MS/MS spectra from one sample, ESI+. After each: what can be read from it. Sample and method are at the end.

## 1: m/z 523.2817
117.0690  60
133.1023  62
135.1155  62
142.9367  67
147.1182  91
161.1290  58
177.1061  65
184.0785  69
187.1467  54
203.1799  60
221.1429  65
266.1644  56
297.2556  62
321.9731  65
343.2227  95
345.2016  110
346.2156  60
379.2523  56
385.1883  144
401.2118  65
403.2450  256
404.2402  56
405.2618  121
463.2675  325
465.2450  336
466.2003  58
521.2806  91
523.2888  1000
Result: Small ions: 117.0690 C9H9+. Elutes at 6.0 min.

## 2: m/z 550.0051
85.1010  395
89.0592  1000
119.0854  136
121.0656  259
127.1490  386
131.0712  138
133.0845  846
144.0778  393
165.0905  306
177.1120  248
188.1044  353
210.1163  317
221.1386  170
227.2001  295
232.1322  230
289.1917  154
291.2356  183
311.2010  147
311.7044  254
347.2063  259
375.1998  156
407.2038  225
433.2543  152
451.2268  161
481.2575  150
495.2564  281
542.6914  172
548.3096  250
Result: Small ions: 121.0656 C8H9O+, 119.0854 C9H11+, 89.0592 C4H9O2+, 85.1010 C6H13+. Elutes at 6.2 min.

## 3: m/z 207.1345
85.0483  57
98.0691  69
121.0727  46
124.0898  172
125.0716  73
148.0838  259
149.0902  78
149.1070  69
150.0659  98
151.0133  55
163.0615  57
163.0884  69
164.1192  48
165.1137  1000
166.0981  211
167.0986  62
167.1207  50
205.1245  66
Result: Tentative composition C9H15N6+. Another ion of the same compound would help confirm this. Elutes at 9.3 min.

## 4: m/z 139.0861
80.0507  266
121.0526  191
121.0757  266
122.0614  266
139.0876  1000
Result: Likely formula C7H10N2O ([M+H]+, ion C7H11N2O+). Elutes at 9.5 min.

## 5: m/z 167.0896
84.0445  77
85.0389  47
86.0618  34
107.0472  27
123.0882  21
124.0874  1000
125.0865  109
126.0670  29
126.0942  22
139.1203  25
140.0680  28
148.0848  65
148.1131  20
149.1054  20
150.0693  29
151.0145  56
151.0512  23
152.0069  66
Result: Ion formula C9H12NO2+; adduct and structure open. The selected precursor is its M+1 isotope peak. Elutes at 9.6 min.

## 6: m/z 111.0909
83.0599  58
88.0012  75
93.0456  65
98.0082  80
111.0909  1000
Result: Tentative composition C6H11N2+. Elutes at 9.9 min.

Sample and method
Organism: Homo sapiens
Acquired on: maXis impact HD
Extract: 90% ethanol-water
Method: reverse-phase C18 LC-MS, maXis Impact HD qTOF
Material: stool (fecal swab)
Title: American Gut Phase 1 - Metabolomics
